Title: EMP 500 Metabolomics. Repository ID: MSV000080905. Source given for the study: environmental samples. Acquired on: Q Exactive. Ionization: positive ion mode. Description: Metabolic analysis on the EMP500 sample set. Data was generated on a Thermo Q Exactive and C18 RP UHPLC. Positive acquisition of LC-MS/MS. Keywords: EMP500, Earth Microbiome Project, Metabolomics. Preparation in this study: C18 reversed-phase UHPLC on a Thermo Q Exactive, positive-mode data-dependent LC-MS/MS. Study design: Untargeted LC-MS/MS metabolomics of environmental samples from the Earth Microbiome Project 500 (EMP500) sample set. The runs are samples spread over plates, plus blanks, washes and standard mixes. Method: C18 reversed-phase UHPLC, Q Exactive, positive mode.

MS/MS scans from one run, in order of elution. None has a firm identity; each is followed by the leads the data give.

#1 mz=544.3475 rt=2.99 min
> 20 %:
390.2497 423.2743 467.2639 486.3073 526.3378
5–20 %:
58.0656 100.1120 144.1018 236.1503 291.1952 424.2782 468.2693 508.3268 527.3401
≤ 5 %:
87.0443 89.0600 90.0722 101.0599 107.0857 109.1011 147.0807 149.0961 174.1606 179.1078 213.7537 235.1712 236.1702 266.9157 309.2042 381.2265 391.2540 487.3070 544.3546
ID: Ion C28H50NO9+, likely [M+H]+ of C28H49NO9; structure open.
Peak formulas, by exact mass: 58.0656 C3H8N+; 100.1120 C6H14N+; 144.1018 C7H14NO2+; 236.1503 C10H22NO5+; 291.1952 C18H27O3+; 390.2497 C19H36NO7+; 423.2743 C24H39O6+; 467.2639 C25H39O8+; 486.3073 C25H44NO8+; 508.3268 C28H46NO7+; 526.3378 C28H48NO8+; 544.3546 precursor

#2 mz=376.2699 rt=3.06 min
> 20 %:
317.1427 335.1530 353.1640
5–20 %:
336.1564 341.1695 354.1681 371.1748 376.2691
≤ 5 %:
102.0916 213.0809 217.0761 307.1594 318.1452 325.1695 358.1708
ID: Composition C19H38NO6+; not identified further. This scan alone may not settle the call. Much of the strong signal is not assigned to this ion.

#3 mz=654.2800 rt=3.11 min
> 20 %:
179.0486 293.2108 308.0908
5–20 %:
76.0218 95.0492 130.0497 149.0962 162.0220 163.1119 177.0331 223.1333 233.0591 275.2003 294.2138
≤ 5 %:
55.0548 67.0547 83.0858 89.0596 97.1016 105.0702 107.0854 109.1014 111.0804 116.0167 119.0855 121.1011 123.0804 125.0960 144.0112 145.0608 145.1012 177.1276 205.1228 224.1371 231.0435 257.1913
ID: Small ions: 163.1119 C11H15O+, 149.0962 C10H13O+, 130.0497 C5H8NO3+, 95.0492 C6H7O+.

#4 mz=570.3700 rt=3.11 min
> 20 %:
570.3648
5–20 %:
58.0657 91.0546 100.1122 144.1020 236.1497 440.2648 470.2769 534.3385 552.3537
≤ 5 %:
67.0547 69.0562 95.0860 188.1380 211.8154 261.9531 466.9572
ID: Small ions: 144.1020 C7H14NO2+, 100.1122 C6H14N+, 95.0860 C7H11+, 91.0546 C7H7+, 67.0547 C5H7+, 58.0657 C3H8N+. Possible markers: 91.0546 (benzyl or tropylium).

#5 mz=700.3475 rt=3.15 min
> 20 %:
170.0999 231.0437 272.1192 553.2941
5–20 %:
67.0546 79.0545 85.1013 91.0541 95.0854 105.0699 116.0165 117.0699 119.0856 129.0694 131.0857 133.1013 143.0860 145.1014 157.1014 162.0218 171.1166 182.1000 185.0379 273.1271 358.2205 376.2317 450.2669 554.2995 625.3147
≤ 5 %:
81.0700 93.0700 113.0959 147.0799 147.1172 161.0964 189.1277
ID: Tentative formulas, best first: C42H54NO4S2+ (100% of fragment height). Mass differences fit C2H5NO2 to 625.3147. Small ions: 171.1166 C13H15+, 157.1014 C12H13+, 145.1014 C11H13+, 143.0860 C11H11+, 133.1013 C10H13+, 131.0857 C10H11+, 129.0694 C10H9+, 119.0856 C9H11+, 117.0699 C9H9+, 105.0699 C8H9+, 95.0854 C7H11+, 91.0541 C7H7+, 85.1013 C6H13+, 79.0545 C6H7+, 67.0546 C5H7+.

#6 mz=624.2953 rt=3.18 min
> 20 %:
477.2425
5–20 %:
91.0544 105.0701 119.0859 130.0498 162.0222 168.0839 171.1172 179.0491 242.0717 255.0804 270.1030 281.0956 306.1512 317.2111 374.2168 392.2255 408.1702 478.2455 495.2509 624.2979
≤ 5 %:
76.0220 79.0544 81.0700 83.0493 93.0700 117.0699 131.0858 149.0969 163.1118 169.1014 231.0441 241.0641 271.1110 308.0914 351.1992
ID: Best ion formula, uncertain: C30H46N3O9S+. Class: Carboxylic acids and derivatives.
Ranked candidates for C30H45N3O9S [M+H]+: Leukotriene C5, CCC=CCC=CCC=CC=CC=CC(SCC(NC(=O)CCC(N)C(=O)O)C(=O)NCC(=O)O)C(O)CCCC(=O)O 6%; 15-deoxy-goyazensolide, CCCCCC=CC=C1C(=O)CC(SCC(NC(=O)CCC(N)C(=O)O)C(=O)NCC(=O)O)C1CC=CCCCC(=O)O 5%; other 89%
Peak formulas, by exact mass: 76.0220 C2H6NS+; 79.0544 C6H7+; 91.0544 C7H7+; 93.0700 C7H9+; 105.0701 C8H9+; 117.0699 C9H9+; 119.0859 C9H11+; 130.0498 C5H8NO3+; 131.0858 C10H11+; 162.0222 C5H8NO3S+; 163.1118 C11H15O+; 168.0839 C9H14NS+; 169.1014 C13H13+; 171.1172 C13H15+; 270.1030 C18H12N3+; 306.1512 C17H24NO2S+; 317.2111 C20H29O3+; 351.1992 C20H31O3S+; 392.2255 C22H34NO3S+; 408.1702 C17H30NO8S+; 477.2425 C25H37N2O5S+; 624.2979 precursor

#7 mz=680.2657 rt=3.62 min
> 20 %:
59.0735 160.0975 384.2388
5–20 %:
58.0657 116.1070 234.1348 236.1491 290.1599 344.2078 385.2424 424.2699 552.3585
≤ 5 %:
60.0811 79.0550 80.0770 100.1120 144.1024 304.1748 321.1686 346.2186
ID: Tentative formulas, best first: C31H42N3O14+ (90% of fragment height). Small ions: 160.0975 C7H14NO3+, 116.1070 C6H14NO+, 58.0657 C3H8N+.

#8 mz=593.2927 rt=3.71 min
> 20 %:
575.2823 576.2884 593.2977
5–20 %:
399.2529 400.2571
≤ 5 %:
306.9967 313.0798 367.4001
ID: Ion C29H46NaO11+, likely [M+Na]+ of C29H46O11; structure open. Another ion of the same compound would help confirm this.
Peak formulas, by exact mass: 575.2823 C29H44NaO10+; 593.2977 precursor

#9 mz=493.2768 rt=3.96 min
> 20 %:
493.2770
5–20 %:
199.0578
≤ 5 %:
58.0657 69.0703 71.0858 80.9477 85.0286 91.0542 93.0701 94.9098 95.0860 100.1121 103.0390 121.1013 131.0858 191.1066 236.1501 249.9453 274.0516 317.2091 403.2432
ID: Small ions: 131.0858 C10H11+, 121.1013 C9H13+, 103.0390 C4H7O3+, 100.1121 C6H14N+, 95.0860 C7H11+, 93.0701 C7H9+, 91.0542 C7H7+, 85.0286 C4H5O2+, 71.0858 C5H11+, 69.0703 C5H9+, 58.0657 C3H8N+.

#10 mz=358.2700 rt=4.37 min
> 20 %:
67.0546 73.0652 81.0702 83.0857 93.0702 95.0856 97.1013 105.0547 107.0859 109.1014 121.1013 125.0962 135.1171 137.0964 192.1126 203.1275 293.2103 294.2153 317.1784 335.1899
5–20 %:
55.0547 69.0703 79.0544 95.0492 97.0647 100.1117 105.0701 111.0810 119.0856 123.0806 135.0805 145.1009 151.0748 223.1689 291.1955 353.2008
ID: Best ion formula, uncertain: C18H36N3O4+. This spectrum alone may not be enough to confirm it.
Peak formulas, by exact mass: 55.0547 C4H7+; 67.0546 C5H7+; 69.0703 C5H9+; 73.0652 C4H9O+; 79.0544 C6H7+; 81.0702 C6H9+; 83.0857 C6H11+; 93.0702 C7H9+; 95.0492 C6H7O+; 95.0856 C7H11+; 97.0647 C6H9O+; 97.1013 C7H13+; 100.1117 C6H14N+; 105.0547 C4H9O3+; 105.0701 C8H9+; 107.0859 C8H11+; 109.1014 C8H13+; 111.0810 C7H11O+; 119.0856 C9H11+; 121.1013 C9H13+; 123.0806 C8H11O+; 125.0962 C8H13O+; 135.0805 C9H11O+; 135.1171 C10H15+; 137.0964 C9H13O+; 145.1009 C11H13+; 151.0748 C9H11O2+; 192.1126 C10H14N3O+; 203.1275 C10H19O4+; 223.1689 C14H23O2+

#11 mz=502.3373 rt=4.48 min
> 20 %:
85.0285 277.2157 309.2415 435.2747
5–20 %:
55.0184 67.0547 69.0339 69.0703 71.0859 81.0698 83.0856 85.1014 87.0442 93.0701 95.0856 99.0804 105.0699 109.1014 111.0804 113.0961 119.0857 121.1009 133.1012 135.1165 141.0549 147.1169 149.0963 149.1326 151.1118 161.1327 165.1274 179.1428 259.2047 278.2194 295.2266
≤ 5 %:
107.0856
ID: Best ion formula, uncertain: C26H48NO8+.
Ranked candidates for C26H44O8 [M+NH4]+: Darutoside, CC1(C(O)CO)C=C2CCC3C(C)(C)C(OC4OC(CO)C(O)C(O)C4O)CCC3(C)C2CC1 9%; CC1CC2C(C)C(OC3OC(CO)C(O)C(O)C3O)CCC2(C)C2CCC(C)(C(O)CO)C=C12 4%; other 87%
Peak formulas, by exact mass: 55.0184 C3H3O+; 67.0547 C5H7+; 69.0339 C4H5O+; 69.0703 C5H9+; 71.0859 C5H11+; 81.0698 C6H9+; 83.0856 C6H11+; 85.0285 C4H5O2+; 85.1014 C6H13+; 87.0442 C4H7O2+; 93.0701 C7H9+; 95.0856 C7H11+; 99.0804 C6H11O+; 105.0699 C8H9+; 107.0856 C8H11+; 109.1014 C8H13+; 111.0804 C7H11O+; 113.0961 C7H13O+; 119.0857 C9H11+; 121.1009 C9H13+; 133.1012 C10H13+; 135.1165 C10H15+; 141.0549 C7H9O3+; 147.1169 C11H15+; 149.0963 C10H13O+; 149.1326 C11H17+; 151.1118 C10H15O+; 161.1327 C12H17+; 165.1274 C11H17O+; 179.1428 C12H19O+; 259.2047 C18H27O+; 277.2157 C18H29O2+; 295.2266 C18H31O3+; 309.2415 C19H33O3+; 435.2747 C25H39O6+

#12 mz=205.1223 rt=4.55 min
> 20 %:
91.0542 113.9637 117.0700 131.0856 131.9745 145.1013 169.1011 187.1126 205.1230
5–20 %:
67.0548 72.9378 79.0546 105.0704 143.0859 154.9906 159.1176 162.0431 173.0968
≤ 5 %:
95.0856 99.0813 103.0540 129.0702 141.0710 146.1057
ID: Composition C13H17O2+; not identified further.
Peak formulas, by exact mass: 67.0548 C5H7+; 79.0546 C6H7+; 91.0542 C7H7+; 105.0704 C8H9+; 117.0700 C9H9+; 129.0702 C10H9+; 131.0856 C10H11+; 141.0710 C11H9+; 143.0859 C11H11+; 145.1013 C11H13+; 159.1176 C12H15+; 169.1011 C13H13+; 173.0968 C12H13O+; 187.1126 C13H15O+; 205.1230 precursor

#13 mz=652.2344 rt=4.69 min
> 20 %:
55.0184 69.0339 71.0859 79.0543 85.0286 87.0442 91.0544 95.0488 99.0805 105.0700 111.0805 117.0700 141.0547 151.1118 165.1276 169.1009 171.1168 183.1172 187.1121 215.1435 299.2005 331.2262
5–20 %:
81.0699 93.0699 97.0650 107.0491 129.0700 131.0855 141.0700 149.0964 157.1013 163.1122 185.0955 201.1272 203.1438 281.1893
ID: Tentative formulas, best first: C41H34NO7+ (100% of fragment height); C29H38N3O14+ (100% of fragment height). Small ions: 171.1168 C13H15+, 169.1009 C13H13+, 165.1276 C11H17O+, 163.1122 C11H15O+, 157.1013 C12H13+, 151.1118 C10H15O+, 149.0964 C10H13O+, 141.0700 C11H9+, 141.0547 C7H9O3+, 131.0855 C10H11+, 129.0700 C10H9+, 117.0700 C9H9+, 111.0805 C7H11O+, 105.0700 C8H9+, 99.0805 C6H11O+, 97.0650 C6H9O+, 93.0699 C7H9+, 91.0544 C7H7+, 87.0442 C4H7O2+, 85.0286 C4H5O2+, 81.0699 C6H9+, 79.0543 C6H7+, 71.0859 C5H11+, 69.0339 C4H5O+, 55.0184 C3H3O+. Possible markers: 91.0544 (benzyl or tropylium).

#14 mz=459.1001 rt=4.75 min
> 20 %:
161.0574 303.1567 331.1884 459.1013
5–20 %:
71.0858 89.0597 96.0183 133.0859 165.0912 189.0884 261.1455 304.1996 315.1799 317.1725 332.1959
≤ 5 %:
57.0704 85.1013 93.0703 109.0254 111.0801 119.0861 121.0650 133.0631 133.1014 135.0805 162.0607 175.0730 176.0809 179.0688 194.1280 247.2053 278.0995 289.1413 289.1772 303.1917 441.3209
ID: Small ions: 89.0597 C4H9O2+, 71.0858 C5H11+.

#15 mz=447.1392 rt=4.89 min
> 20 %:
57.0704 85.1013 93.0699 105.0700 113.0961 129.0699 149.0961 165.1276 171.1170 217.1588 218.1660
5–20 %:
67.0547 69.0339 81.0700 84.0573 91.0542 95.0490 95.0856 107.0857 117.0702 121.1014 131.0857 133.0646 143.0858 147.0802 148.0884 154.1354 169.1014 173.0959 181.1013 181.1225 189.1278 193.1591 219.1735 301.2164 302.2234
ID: Small ions: 171.1170 C13H15+, 169.1014 C13H13+, 165.1276 C11H17O+, 143.0858 C11H11+, 131.0857 C10H11+, 129.0699 C10H9+, 121.1014 C9H13+, 117.0702 C9H9+, 113.0961 C7H13O+, 107.0857 C8H11+, 105.0700 C8H9+, 95.0856 C7H11+, 93.0699 C7H9+, 91.0542 C7H7+, 85.1013 C6H13+, 81.0700 C6H9+, 69.0339 C4H5O+, 67.0547 C5H7+, 57.0704 C4H9+. Possible markers: 91.0542 (benzyl or tropylium).

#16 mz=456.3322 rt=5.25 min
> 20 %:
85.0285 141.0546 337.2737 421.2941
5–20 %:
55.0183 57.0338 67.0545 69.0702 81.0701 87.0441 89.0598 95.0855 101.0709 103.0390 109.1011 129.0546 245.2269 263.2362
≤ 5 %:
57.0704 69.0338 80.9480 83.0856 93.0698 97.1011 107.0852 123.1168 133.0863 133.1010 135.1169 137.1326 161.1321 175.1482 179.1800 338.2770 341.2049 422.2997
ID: Best ion formula, uncertain: C25H46NO6+.
Peak formulas, by exact mass: 55.0183 C3H3O+; 57.0338 C3H5O+; 67.0545 C5H7+; 69.0338 C4H5O+; 69.0702 C5H9+; 81.0701 C6H9+; 85.0285 C4H5O2+; 87.0441 C4H7O2+; 93.0698 C7H9+; 95.0855 C7H11+; 103.0390 C4H7O3+; 107.0852 C8H11+; 109.1011 C8H13+; 123.1168 C9H15+; 129.0546 C6H9O3+; 141.0546 C7H9O3+; 245.2269 C18H29+; 263.2362 C18H31O+; 337.2737 C21H37O3+; 421.2941 C25H41O5+
